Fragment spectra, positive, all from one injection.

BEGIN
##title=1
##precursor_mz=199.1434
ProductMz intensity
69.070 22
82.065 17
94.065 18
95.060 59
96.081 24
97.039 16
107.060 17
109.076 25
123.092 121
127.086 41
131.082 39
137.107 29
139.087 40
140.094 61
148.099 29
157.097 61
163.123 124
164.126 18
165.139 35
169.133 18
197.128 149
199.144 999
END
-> Best ion formula, uncertain: C10H19N2O2+. RT 108 s.
Peaks:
69.070 C5H9+
82.065 C5H8N+
94.065 C6H8N+
95.060 C5H7N2+
96.081 C6H10N+
97.039 C4H5N2O+
107.060 C6H7N2+ loss of C4H12O2
109.076 C6H9N2+ loss of C4H10O2
123.092 C7H11N2+ loss of C3H8O2
127.086 C6H11N2O+ loss of C4H8O
131.082 C5H11N2O2+ loss of C5H8
137.107 C8H13N2+ loss of C2H6O2
139.087 C7H11N2O+ loss of C3H8O
148.099 C9H12N2+•
157.097 C7H13N2O2+ loss of C3H6
163.123 C10H15N2+ loss of 2 H2O
169.133 C9H17N2O+ loss of CH2O
199.144 precursor

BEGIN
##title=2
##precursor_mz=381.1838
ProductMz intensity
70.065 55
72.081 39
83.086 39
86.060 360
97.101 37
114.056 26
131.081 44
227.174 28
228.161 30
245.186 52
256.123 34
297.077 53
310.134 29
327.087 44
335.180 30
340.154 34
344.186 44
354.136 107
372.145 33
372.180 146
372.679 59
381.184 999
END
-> Low-mass fragments fit 131.081 C5H11N2O2+, 97.101 C7H13+, 86.060 C4H8NO+, 83.086 C6H11+, 72.081 C4H10N+, 70.065 C4H8N+. Possible markers: 70.065 (proline immonium). No confident formula. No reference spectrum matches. RT 108 s.

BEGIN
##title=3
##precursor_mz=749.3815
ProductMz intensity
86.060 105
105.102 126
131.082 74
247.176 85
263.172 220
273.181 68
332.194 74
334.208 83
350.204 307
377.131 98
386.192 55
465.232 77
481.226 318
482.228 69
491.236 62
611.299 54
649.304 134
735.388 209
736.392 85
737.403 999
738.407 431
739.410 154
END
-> Low-mass fragments fit 131.082 C5H11N2O2+, 105.102 C4H13N2O+, 86.060 C4H8NO+. No confident formula. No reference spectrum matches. RT 108 s.

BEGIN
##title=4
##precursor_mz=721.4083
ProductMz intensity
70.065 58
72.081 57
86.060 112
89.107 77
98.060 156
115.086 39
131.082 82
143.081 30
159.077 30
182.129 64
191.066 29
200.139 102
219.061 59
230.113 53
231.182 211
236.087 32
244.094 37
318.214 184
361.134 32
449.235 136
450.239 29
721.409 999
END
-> Low-mass fragments fit 143.081 C6H11N2O2+, 115.086 C5H11N2O+, 98.060 C5H8NO+, 89.107 C4H13N2+, 86.060 C4H8NO+, 72.081 C4H10N+, 70.065 C4H8N+. Possible markers: 70.065 (proline immonium). No confident formula. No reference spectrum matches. RT 109 s.

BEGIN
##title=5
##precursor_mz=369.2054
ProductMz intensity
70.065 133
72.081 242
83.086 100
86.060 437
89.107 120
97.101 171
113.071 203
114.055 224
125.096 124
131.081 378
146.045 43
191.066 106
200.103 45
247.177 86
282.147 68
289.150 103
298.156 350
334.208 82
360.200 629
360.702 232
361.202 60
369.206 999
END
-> Low-mass fragments fit 131.081 C5H11N2O2+, 125.096 C8H13O+, 114.055 C5H8NO2+, 113.071 C5H9N2O+, 97.101 C7H13+, 89.107 C4H13N2+, 86.060 C4H8NO+, 83.086 C6H11+, 72.081 C4H10N+, 70.065 C4H8N+. Possible markers: 70.065 (proline immonium). No confident formula. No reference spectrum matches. RT 109 s.

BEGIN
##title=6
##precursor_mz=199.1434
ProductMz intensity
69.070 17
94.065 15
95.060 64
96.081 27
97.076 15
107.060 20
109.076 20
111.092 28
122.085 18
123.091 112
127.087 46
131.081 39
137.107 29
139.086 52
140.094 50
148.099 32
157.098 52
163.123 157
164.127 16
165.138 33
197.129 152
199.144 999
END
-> Likely formula C10H18N2O2 ([M+H]+, ion C10H19N2O2+). This scan alone may not settle the call. RT 109 s.
Peaks:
69.070 C5H9+
94.065 C6H8N+
95.060 C5H7N2+
96.081 C6H10N+
97.076 C5H9N2+
107.060 C6H7N2+ loss of C4H12O2
109.076 C6H9N2+ loss of C4H10O2
111.092 C6H11N2+ loss of C4H8O2
122.085 C7H10N2+•
123.091 C7H11N2+ loss of C3H8O2
127.087 C6H11N2O+ loss of C4H8O
131.081 C5H11N2O2+ loss of C5H8
137.107 C8H13N2+ loss of C2H6O2
139.086 C7H11N2O+ loss of C3H8O
148.099 C9H12N2+•
163.123 C10H15N2+ loss of 2 H2O
199.144 precursor

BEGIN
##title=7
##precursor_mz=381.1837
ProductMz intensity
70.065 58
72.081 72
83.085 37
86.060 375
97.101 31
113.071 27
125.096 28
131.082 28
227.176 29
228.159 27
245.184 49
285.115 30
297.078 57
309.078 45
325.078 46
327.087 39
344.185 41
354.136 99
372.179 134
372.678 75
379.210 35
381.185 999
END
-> Low-mass fragments fit 113.071 C5H9N2O+, 97.101 C7H13+, 86.060 C4H8NO+, 83.085 C6H11+, 72.081 C4H10N+, 70.065 C4H8N+. Possible markers: 70.065 (proline immonium). No confident formula. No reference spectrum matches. RT 110 s.

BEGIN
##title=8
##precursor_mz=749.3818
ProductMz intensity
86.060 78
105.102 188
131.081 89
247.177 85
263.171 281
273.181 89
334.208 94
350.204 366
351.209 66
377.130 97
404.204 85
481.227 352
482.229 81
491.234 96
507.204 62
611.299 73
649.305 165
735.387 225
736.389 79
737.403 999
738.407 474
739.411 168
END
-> Low-mass fragments fit 131.081 C5H11N2O2+, 105.102 C4H13N2O+, 86.060 C4H8NO+. No confident formula. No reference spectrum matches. RT 110 s.

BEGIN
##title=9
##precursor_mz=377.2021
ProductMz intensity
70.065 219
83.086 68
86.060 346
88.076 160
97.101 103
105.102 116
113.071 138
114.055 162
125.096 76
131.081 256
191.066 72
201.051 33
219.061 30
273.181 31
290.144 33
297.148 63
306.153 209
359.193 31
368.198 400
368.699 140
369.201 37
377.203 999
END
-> Low-mass fragments fit 131.081 C5H11N2O2+, 125.096 C8H13O+, 114.055 C5H8NO2+, 113.071 C5H9N2O+, 105.102 C4H13N2O+, 97.101 C7H13+, 88.076 C4H10NO+, 86.060 C4H8NO+, 83.086 C6H11+, 70.065 C4H8N+. Possible markers: 70.065 (proline immonium). No confident formula. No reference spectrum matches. RT 111 s.

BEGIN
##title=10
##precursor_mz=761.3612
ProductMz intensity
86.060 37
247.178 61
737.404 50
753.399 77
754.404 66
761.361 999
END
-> Best ion formula, uncertain: C29H54N8NaO14+. Another ion of the same compound would help confirm this. RT 111 s.

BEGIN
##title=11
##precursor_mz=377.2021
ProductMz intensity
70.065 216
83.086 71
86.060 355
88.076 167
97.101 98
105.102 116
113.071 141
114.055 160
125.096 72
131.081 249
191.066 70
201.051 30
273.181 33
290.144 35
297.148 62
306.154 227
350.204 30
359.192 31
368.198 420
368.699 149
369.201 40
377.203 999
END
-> Low-mass fragments fit 131.081 C5H11N2O2+, 125.096 C8H13O+, 114.055 C5H8NO2+, 113.071 C5H9N2O+, 105.102 C4H13N2O+, 97.101 C7H13+, 88.076 C4H10NO+, 86.060 C4H8NO+, 83.086 C6H11+, 70.065 C4H8N+. Possible markers: 70.065 (proline immonium). No confident formula. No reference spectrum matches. RT 112 s.

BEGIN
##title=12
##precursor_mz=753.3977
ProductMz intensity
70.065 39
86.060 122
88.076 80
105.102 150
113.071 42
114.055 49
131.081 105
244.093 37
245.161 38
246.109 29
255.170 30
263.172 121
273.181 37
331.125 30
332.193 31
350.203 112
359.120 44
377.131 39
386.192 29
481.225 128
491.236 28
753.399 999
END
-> Low-mass fragments fit 131.081 C5H11N2O2+, 114.055 C5H8NO2+, 113.071 C5H9N2O+, 105.102 C4H13N2O+, 88.076 C4H10NO+, 86.060 C4H8NO+, 70.065 C4H8N+. Possible markers: 70.065 (proline immonium). No confident formula. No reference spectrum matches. RT 112 s.

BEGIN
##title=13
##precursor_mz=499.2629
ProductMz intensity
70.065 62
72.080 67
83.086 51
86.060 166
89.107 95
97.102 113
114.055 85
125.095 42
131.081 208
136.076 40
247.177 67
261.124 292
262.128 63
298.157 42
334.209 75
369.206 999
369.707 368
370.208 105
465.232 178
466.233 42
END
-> Low-mass fragments fit 131.081 C5H11N2O2+, 114.055 C5H8NO2+, 97.102 C7H13+, 89.107 C4H13N2+, 86.060 C4H8NO+, 83.086 C6H11+, 72.080 C4H10N+, 70.065 C4H8N+. No confident formula. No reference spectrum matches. RT 113 s.

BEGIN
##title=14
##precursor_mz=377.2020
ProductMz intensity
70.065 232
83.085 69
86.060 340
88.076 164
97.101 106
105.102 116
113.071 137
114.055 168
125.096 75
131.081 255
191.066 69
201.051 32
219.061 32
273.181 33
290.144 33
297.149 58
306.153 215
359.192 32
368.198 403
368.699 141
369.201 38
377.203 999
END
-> Low-mass fragments fit 131.081 C5H11N2O2+, 125.096 C8H13O+, 114.055 C5H8NO2+, 113.071 C5H9N2O+, 105.102 C4H13N2O+, 97.101 C7H13+, 88.076 C4H10NO+, 86.060 C4H8NO+, 83.085 C6H11+, 70.065 C4H8N+. Possible markers: 70.065 (proline immonium). No confident formula. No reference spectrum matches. RT 113 s.

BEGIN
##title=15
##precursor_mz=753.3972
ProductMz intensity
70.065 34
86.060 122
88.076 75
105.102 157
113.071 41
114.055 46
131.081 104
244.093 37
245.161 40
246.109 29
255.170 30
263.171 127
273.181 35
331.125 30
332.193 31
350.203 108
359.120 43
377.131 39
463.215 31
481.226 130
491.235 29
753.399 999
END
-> Low-mass fragments fit 131.081 C5H11N2O2+, 114.055 C5H8NO2+, 113.071 C5H9N2O+, 105.102 C4H13N2O+, 88.076 C4H10NO+, 86.060 C4H8NO+, 70.065 C4H8N+. Possible markers: 70.065 (proline immonium). No confident formula. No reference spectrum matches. RT 113 s.

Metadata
Species: Burkholderia cenocepacia
Mass spectrometer: impact II
Preparation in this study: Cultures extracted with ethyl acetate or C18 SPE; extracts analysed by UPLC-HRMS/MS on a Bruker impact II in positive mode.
This injection: genotype: wild type; strain: K56-2; medium: M9 minimal medium; method: positive mode, impact II; extract: C18 SPE
Study: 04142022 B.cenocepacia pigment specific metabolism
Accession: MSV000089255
